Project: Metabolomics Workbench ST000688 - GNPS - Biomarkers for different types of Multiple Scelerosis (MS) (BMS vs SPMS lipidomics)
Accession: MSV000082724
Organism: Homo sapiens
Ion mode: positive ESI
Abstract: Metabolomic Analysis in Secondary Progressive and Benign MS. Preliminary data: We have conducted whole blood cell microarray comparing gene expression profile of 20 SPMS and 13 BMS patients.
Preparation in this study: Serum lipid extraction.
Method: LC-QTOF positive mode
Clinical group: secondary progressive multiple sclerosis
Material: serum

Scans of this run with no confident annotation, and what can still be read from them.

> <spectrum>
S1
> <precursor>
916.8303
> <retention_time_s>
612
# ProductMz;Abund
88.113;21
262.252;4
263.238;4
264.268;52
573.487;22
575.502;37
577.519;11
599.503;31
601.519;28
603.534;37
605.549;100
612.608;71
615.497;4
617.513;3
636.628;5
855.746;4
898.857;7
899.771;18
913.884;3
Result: Ion formula C58H110NO6+; adduct and structure open. A better scan would help confirm this.

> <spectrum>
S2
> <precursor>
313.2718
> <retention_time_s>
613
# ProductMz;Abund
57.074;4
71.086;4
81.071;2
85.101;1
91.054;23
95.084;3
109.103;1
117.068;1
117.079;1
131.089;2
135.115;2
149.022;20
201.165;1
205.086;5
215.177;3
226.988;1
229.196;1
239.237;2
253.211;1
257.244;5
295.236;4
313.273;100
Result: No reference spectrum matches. No confident formula. Fragments with one fitting formula: 91.054 C7H7+, 85.101 C6H13+, 81.071 C6H9+, 71.086 C5H11+. Commonly read as 91.054 (benzyl or tropylium), though other structures fit.

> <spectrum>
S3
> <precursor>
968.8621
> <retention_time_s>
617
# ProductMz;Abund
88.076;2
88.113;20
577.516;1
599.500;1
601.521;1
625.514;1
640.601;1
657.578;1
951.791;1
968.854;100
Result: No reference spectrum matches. No confident formula. Fragments with one fitting formula: 88.113 C5H14N+, 88.076 C4H10NO+.

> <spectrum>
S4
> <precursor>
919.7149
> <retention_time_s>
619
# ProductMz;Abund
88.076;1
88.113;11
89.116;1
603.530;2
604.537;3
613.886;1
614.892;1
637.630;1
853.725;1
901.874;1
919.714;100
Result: Ion formula probably C57H100KO6+. This ion alone may not settle the call.

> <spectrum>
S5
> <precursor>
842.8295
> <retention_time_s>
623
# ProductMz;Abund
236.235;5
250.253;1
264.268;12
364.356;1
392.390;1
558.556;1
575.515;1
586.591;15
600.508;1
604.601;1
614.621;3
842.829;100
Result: Main product ions: 614.621 C42H80NO+, 586.591 C40H76NO+, 264.268 C18H34N+, 236.235 C16H30N+. A weak lead: Cer 56:3;O2, C56H107NO3, [M+H]+.

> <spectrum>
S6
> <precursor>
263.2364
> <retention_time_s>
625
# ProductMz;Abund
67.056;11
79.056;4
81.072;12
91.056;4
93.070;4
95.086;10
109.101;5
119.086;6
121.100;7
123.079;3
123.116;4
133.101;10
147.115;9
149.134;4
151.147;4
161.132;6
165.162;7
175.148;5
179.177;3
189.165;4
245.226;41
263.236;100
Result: Main product ions: 245.226 C18H29+, 95.086 C7H11+. Ion formula C18H31O+; adduct and structure open.

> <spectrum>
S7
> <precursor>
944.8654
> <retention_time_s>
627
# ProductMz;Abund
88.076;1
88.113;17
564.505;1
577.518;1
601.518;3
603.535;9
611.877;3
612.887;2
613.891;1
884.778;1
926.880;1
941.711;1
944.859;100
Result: Assigned ions: 603.535 C39H71O4+, 601.518 C39H69O4+, 577.518 C37H69O4+. Ion formula probably C60H114NO6+.

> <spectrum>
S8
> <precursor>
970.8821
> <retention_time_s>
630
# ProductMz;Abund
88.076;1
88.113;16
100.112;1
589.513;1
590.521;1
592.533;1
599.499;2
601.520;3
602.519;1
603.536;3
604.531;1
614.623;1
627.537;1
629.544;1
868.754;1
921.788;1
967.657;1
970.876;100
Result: Fragment formulas: 627.537 C41H71O4+, 603.536 C39H71O4+, 601.520 C39H69O4+, 599.499 C39H67O4+. Ion formula probably C62H116NO6+.
